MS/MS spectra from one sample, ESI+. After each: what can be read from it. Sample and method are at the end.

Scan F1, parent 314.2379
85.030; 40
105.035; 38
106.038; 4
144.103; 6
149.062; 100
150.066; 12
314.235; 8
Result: Ion formula probably C18H33O4+. The selected precursor is its M+1 isotope peak. Observed at 4.8 min.

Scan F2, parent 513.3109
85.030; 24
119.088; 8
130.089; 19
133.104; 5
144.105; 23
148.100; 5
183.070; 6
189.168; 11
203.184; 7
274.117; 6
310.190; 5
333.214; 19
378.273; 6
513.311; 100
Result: No annotation. Observed at 4.6 min.

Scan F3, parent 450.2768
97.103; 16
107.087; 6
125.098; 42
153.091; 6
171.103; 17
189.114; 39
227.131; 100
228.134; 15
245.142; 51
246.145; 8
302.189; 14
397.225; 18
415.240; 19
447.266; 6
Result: Losses from the precursor: H2O + NH3 to 415.240. Low-mass fragments fit 125.098 C8H13O+, 107.087 C8H11+, 97.103 C7H13+. Observed at 4.9 min.

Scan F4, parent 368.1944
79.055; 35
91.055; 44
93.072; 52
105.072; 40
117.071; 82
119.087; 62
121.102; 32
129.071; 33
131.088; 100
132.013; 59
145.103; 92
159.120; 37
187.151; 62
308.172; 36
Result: Losses from the precursor: C2H4O2 to 308.172. Low-mass fragments fit 121.102 C9H13+, 93.072 C7H9+, 79.055 C6H7+. Observed at 4.9 min.

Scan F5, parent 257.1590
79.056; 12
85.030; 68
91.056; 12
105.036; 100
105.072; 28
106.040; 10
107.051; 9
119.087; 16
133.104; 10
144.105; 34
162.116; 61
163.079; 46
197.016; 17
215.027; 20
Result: Low-mass fragments fit 85.030 C4H5O2+, 79.056 C6H7+. Observed at 4.7 min.

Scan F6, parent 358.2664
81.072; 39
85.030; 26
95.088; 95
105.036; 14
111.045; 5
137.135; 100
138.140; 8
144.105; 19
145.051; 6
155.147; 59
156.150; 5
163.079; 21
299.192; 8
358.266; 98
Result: Low-mass fragments fit 85.030 C4H5O2+, 81.072 C6H9+. Observed at 4.7 min.

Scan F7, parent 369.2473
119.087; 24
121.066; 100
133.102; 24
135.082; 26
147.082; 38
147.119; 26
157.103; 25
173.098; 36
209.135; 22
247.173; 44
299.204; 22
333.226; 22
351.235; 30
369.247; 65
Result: Ion formula probably C24H33O3+. Possibly formed in the source. Observed at 5.0 min.
Fragment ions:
119.087 C9H11+
121.066 C8H9O+
133.102 C10H13+
135.082 C9H11O+
147.082 C10H11O+
157.103 C12H13+
173.098 C12H13O+
299.204 C20H27O2+
351.235 C24H31O2+
369.247 C24H33O3+ (precursor)

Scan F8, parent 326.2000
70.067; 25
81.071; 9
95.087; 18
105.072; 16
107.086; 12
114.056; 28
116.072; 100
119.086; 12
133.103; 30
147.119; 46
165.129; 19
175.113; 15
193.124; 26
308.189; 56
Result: Likely formula C17H27NO5 ([M+H]+, ion C17H28NO5+). This scan alone may not settle the call. Observed at 5.1 min.
Fragment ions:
70.067 C4H8N+
81.071 C6H9+
95.087 C7H11+
105.072 C8H9+
107.086 C8H11+
114.056 C5H8NO2+
116.072 C5H10NO2+
119.086 C9H11+
133.103 C10H13+
147.119 C11H15+
165.129 C11H17O+
175.113 C12H15O+
193.124 C12H17O2+
308.189 C17H26NO4+

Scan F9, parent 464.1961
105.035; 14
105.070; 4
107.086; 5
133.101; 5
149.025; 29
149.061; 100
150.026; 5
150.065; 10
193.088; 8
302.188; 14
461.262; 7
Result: Likely formula C23H26O9 ([M+NH4]+, ion C23H30NO9+). This scan alone may not settle the call. Observed at 5.2 min.
Fragment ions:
105.035 C7H5O+
105.070 C8H9+
107.086 C8H11+
133.101 C10H13+
149.025 C8H5O3+
149.061 C9H9O2+
Structure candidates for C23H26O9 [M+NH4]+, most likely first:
O=C(OCCOCCOC(=O)c1ccccc1C(=O)OCCOCCO)c1ccccc1 (in silico), p=0.07
O=C(OCCOCCOCCOCCOC(=O)c1ccccc1C(=O)O)c1ccccc1 (in silico), p=0.06
not listed, p=0.87

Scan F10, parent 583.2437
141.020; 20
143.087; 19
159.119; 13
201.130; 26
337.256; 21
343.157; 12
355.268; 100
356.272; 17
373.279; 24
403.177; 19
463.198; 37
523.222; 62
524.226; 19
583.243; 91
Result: Ion formula probably C26H40NaO13+. This scan alone may not settle the call. Observed at 5.1 min.
Fragment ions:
141.020 C6H5O4+
143.087 C11H11+
159.119 C12H15+
343.157 C13H27O10+
523.222 C26H35O11+
583.243 C26H40NaO13+ (precursor)

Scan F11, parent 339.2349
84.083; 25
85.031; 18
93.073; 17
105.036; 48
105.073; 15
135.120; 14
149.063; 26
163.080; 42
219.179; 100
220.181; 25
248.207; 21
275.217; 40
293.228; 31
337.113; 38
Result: Losses from the precursor: CH2O2 to 293.228, CH2O2 + H2O to 275.217. Low-mass fragments fit 84.083 C5H10N+. Observed at 4.7 min.

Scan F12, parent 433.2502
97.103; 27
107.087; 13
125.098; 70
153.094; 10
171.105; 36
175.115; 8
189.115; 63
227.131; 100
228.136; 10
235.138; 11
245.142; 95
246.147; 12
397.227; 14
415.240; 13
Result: Losses from the precursor: H2O to 415.240, 2 H2O to 397.227. Low-mass fragments fit 107.087 C8H11+, 97.103 C7H13+. Observed at 4.8 min.

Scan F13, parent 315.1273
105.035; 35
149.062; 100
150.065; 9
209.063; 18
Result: Ranked ion formulas (unconfirmed): C16H19N4OS+, score 0.52. Top candidate: [M+H]+ of C16H18N4OS. Observed at 4.9 min.

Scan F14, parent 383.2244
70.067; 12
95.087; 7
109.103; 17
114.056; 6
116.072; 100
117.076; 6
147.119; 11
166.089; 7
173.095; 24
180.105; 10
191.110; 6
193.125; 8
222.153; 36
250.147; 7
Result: Low-mass fragments fit 116.072 C5H10NO2+, 114.056 C5H8NO2+, 95.087 C7H11+, 70.067 C4H8N+. Observed at 4.8 min.

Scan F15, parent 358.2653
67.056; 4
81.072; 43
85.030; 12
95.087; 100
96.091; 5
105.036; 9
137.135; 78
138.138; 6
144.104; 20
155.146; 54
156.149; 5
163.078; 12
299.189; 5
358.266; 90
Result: Low-mass fragments fit 95.087 C7H11+, 85.030 C4H5O2+, 81.072 C6H9+. Observed at 4.7 min.

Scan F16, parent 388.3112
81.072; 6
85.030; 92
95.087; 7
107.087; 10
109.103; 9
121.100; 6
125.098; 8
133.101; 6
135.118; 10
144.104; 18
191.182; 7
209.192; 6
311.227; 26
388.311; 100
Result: Low-mass fragments fit 135.118 C10H15+, 125.098 C8H13O+, 109.103 C8H13+, 107.087 C8H11+, 95.087 C7H11+, 85.030 C4H5O2+, 81.072 C6H9+. Observed at 4.9 min.

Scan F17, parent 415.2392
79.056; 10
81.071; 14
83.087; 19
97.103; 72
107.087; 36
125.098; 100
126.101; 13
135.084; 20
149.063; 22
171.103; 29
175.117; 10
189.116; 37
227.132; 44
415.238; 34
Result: Ion formula probably C21H35O8+. Observed at 4.8 min.
Fragment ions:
79.056 C6H7+
81.071 C6H9+
83.087 C6H11+
97.103 C7H13+
107.087 C8H11+
125.098 C8H13O+
171.103 C9H15O3+
415.238 C21H35O8+ (precursor)

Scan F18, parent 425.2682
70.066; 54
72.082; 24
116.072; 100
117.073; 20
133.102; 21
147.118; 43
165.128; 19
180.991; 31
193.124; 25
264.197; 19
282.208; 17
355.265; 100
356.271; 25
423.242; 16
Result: Low-mass fragments fit 116.072 C5H10NO2+, 72.082 C4H10N+, 70.066 C4H8N+. Observed at 5.2 min.

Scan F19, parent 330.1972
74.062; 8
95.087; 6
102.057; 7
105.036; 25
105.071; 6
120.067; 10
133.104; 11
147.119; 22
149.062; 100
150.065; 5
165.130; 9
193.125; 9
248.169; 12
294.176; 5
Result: Low-mass fragments fit 102.057 C4H8NO2+, 95.087 C7H11+. Observed at 4.7 min.

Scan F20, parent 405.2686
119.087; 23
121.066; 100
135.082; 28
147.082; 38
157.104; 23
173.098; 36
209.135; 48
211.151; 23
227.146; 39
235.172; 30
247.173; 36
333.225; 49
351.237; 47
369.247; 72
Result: Likely formula C24H36O5 ([M+H]+, ion C24H37O5+). This scan alone may not settle the call. Observed at 5.0 min.
Fragment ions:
119.087 C9H11+
121.066 C8H9O+
135.082 C9H11O+
147.082 C10H11O+
209.135 C16H17+
211.151 C16H19+
333.225 C24H29O+

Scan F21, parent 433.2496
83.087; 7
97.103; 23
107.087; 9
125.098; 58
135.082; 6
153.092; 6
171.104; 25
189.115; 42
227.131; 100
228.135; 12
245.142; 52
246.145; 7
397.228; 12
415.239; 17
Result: Losses from the precursor: H2O to 415.239, 2 H2O to 397.228. Low-mass fragments fit 125.098 C8H13O+, 107.087 C8H11+, 97.103 C7H13+, 83.087 C6H11+. Observed at 4.9 min.

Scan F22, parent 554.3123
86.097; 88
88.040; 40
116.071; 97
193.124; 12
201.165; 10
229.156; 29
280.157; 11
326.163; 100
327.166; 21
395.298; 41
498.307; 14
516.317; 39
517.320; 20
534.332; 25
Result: Low-mass fragments fit 116.071 C5H10NO2+, 88.040 C3H6NO2+, 86.097 C5H12N+. Observed at 5.2 min.

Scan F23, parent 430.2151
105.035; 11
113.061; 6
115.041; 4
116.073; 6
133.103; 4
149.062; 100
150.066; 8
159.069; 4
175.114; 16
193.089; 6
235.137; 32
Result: Ranked ion formulas (unconfirmed): C23H32N3O3S+, score 0.18. Observed at 4.8 min.

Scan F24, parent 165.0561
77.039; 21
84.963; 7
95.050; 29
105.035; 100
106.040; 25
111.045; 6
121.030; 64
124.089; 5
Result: Composition C9H9O3+; not identified further. This scan alone may not settle the call. Observed at 5.2 min.
Fragment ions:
77.039 C6H5+
95.050 C6H7O+
105.035 C7H5O+
111.045 C6H7O2+
121.030 C7H5O2+

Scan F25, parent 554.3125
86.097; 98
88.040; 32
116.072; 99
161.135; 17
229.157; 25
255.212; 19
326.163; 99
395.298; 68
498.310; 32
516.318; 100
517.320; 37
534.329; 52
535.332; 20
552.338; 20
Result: Low-mass fragments fit 116.072 C5H10NO2+, 88.040 C3H6NO2+, 86.097 C5H12N+. Observed at 5.2 min.

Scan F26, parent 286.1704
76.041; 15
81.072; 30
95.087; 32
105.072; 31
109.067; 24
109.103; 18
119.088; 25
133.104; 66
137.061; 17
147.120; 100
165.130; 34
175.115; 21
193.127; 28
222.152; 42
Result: Losses from the precursor: CH2O2 + H2O to 222.152. Low-mass fragments fit 109.103 C8H13+, 95.087 C7H11+, 81.072 C6H9+, 76.041 C2H6NO2+. Observed at 4.7 min.

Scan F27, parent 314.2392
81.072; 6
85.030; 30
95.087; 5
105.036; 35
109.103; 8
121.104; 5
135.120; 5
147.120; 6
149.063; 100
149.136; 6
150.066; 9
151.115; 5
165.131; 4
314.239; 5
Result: Composition C18H33O4+; not identified further. The selected precursor is its M+1 isotope peak. Observed at 4.7 min.

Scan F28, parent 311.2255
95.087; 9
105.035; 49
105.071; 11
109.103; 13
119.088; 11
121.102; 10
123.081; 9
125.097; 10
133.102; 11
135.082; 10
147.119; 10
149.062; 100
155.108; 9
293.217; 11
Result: Composition C18H31O4+; not identified further. This scan alone may not settle the call. Observed at 5.0 min.
Fragment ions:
95.087 C7H11+
105.035 C7H5O+
105.071 C8H9+
109.103 C8H13+
121.102 C9H13+
123.081 C8H11O+
125.097 C8H13O+
133.102 C10H13+
135.082 C9H11O+
149.062 C9H9O2+
155.108 C9H15O2+

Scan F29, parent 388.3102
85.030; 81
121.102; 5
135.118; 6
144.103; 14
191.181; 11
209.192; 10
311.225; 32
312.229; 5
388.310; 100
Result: Tentatively the lipid CAR 14:0;O (C21H41NO5, [M+H]+). Observed at 5.1 min.
Fragment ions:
85.030 C4H5O2+
121.102 C9H13+
135.118 C10H15+
144.103 C7H14NO2+
191.181 C14H23+
209.192 C14H25O+
311.225 C18H31O4+
388.310 C21H42NO5+ (precursor)

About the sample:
Organism: Homo sapiens
Mass spectrometer: maXis
Preparation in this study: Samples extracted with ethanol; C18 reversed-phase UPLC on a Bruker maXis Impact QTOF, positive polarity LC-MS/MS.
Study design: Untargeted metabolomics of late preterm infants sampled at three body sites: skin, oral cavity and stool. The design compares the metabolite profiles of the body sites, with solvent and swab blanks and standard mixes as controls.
Method: C18 RP-UPLC maXis Impact positive mode
Material: feces
Clinical group: healthy late preterm infant
Repository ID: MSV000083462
